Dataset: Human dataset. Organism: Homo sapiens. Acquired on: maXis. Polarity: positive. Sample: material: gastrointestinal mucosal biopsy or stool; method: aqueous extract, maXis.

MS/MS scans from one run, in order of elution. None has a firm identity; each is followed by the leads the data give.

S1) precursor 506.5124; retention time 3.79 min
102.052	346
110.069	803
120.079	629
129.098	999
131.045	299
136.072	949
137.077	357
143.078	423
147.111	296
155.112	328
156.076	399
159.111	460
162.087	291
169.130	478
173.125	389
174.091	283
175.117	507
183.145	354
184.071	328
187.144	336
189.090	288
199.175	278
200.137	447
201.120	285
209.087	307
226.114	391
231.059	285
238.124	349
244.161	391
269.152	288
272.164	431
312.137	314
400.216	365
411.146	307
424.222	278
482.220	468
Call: Fragments with one fitting formula: 156.076 C6H10N3O2+, 147.111 C6H15N2O2+. Formula: undetermined. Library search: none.

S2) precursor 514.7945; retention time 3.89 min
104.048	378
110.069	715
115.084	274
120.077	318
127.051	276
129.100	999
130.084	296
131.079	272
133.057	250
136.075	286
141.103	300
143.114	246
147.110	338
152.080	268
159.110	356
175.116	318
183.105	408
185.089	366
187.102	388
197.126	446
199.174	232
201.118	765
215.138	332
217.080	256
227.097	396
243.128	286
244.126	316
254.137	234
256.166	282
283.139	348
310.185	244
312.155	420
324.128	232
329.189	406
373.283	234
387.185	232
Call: Fragments with one fitting formula: 152.080 C7H10N3O+, 104.048 C7H6N+. Formula: undetermined. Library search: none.

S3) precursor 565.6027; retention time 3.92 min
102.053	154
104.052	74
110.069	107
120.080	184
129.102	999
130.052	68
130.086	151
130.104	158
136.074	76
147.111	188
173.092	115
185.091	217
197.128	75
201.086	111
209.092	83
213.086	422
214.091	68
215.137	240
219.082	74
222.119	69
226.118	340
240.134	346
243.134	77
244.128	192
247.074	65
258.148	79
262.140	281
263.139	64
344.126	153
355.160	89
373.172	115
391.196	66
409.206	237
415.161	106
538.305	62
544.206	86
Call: Fragments with one fitting formula: 130.086 C6H12NO2+. Formula: undetermined. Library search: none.

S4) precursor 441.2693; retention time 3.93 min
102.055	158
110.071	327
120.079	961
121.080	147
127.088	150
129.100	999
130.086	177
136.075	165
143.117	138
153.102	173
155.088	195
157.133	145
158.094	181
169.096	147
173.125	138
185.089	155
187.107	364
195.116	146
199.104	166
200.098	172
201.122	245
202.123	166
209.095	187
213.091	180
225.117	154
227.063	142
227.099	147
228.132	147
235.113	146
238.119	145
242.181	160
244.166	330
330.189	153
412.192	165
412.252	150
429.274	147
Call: Fragments with one fitting formula: 157.133 C8H17N2O+, 153.102 C8H13N2O+, 136.075 C8H10NO+, 130.086 C6H12NO2+, 110.071 C5H8N3+, 102.055 C4H8NO2+. Possible markers: 136.075 (tyrosine immonium), 110.071 (histidine immonium). Formula: undetermined. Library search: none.

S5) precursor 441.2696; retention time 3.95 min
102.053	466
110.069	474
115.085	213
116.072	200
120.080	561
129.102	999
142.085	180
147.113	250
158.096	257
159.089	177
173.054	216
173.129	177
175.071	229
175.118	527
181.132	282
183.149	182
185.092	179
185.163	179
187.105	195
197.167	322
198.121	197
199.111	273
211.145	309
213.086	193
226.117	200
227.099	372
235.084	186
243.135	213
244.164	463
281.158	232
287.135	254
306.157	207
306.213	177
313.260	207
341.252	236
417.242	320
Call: Fragments with one fitting formula: 173.054 C6H9N2O4+, 158.096 C11H12N+. Formula: undetermined. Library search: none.

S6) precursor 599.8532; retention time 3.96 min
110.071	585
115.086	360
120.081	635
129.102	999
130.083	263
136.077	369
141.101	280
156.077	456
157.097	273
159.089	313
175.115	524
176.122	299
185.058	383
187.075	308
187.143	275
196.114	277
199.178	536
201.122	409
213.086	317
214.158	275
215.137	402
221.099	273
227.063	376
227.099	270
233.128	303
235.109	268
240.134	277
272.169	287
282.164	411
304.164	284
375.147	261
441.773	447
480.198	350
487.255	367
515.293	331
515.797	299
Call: Fragments with one fitting formula: 115.086 C5H11N2O+. Formula: undetermined. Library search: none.

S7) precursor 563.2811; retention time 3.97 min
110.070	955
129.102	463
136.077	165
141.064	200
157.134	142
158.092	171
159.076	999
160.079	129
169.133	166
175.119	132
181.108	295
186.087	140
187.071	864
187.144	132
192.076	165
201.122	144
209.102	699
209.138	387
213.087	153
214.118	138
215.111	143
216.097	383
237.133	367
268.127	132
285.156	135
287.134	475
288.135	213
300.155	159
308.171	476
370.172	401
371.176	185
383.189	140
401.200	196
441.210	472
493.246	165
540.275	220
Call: Fragments with one fitting formula: 169.133 C9H17N2O+, 159.076 C6H11N2O3+, 110.070 C5H8N3+. Possible markers: 110.070 (histidine immonium). Formula: undetermined. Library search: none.

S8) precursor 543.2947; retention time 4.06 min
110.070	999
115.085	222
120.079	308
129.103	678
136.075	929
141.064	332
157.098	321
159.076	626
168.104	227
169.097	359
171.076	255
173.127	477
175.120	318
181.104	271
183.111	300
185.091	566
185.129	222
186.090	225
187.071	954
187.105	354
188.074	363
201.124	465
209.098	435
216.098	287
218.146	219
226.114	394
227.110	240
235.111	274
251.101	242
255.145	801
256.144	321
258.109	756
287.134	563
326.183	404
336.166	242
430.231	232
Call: Fragments with one fitting formula: 141.064 C6H9N2O2+, 136.075 C8H10NO+, 110.070 C5H8N3+. Possible markers: 136.075 (tyrosine immonium), 110.070 (histidine immonium). Formula: undetermined. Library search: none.

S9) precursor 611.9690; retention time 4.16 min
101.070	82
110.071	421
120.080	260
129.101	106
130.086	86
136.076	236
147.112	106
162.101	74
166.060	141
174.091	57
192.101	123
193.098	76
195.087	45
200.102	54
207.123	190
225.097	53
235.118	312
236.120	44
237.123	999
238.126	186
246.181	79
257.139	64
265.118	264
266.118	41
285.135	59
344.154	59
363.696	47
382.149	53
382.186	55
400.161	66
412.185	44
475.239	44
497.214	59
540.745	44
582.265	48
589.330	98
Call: Fragments with one fitting formula: 147.112 C6H15N2O2+, 136.076 C8H10NO+, 130.086 C6H12NO2+, 110.071 C5H8N3+, 101.070 C4H9N2O+. Possible markers: 136.076 (tyrosine immonium), 110.071 (histidine immonium). Formula: undetermined. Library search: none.

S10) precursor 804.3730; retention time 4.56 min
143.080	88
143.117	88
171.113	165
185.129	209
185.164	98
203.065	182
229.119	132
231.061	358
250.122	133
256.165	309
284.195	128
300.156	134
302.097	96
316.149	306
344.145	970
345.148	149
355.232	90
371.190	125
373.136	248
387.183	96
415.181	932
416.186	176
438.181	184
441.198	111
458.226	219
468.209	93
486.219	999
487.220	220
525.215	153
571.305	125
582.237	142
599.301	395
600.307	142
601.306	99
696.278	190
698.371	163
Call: Fragments with one fitting formula: 143.117 C7H15N2O+, 143.080 C6H11N2O2+. Formula: undetermined. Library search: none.

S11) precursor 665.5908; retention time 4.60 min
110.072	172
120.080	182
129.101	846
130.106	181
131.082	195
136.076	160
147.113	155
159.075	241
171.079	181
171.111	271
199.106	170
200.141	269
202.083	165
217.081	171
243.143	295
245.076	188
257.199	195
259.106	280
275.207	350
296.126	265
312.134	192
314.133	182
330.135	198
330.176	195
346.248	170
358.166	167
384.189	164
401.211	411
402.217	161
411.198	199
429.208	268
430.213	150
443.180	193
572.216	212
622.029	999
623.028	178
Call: Fragments with one fitting formula: 136.076 C8H10NO+. Possible markers: 136.076 (tyrosine immonium). Formula: undetermined. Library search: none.

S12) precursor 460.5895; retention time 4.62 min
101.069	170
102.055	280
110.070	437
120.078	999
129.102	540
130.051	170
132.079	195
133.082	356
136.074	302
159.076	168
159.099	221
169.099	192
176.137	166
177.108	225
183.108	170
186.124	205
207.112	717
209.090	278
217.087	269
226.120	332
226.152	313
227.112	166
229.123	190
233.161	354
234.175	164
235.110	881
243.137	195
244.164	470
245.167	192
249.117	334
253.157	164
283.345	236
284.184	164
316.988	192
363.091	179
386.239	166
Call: Fragments with one fitting formula: 159.076 C6H11N2O3+, 110.070 C5H8N3+, 102.055 C4H8NO2+. Possible markers: 110.070 (histidine immonium). Formula: undetermined. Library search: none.

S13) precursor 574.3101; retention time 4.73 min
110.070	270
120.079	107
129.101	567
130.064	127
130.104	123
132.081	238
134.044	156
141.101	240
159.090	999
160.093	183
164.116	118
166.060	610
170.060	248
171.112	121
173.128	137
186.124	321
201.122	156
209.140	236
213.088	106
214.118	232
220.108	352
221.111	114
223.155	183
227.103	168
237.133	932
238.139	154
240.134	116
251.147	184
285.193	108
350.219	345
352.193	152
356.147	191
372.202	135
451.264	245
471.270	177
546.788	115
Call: Fragments with one fitting formula: 159.090 C10H11N2+, 132.081 C9H10N+, 130.064 C9H8N+, 110.070 C5H8N3+. Possible markers: 159.090 (tryptophan immonium), 110.070 (histidine immonium). Formula: undetermined. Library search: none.

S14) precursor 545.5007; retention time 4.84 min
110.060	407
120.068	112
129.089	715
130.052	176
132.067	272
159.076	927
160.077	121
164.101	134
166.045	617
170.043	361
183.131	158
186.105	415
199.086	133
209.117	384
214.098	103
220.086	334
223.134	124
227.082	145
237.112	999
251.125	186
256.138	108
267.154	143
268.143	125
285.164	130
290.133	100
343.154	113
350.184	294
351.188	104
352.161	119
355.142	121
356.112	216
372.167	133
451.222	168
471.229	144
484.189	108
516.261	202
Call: Fragments with one fitting formula: 159.076 C6H11N2O3+, 110.060 C6H8NO+. Formula: undetermined. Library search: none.

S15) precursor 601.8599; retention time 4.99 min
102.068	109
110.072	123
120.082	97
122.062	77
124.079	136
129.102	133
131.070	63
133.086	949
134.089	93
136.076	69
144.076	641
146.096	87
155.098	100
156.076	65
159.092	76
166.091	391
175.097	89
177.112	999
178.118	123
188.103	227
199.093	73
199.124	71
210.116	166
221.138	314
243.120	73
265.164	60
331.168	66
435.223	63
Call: Fragments with one fitting formula: 146.096 C10H12N+, 136.076 C8H10NO+, 131.070 C6H11O3+. Formula: undetermined. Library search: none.

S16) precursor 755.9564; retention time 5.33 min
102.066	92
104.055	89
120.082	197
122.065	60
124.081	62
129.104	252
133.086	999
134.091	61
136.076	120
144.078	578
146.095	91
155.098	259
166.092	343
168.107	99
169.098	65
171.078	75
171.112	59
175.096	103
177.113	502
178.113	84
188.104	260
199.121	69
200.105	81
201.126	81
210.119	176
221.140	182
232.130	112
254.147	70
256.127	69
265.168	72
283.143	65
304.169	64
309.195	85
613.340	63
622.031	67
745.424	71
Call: Fragments with one fitting formula: 146.095 C10H12N+, 133.086 C6H13O3+. Possible markers: 133.086 (polyethylene glycol unit). Formula: undetermined. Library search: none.
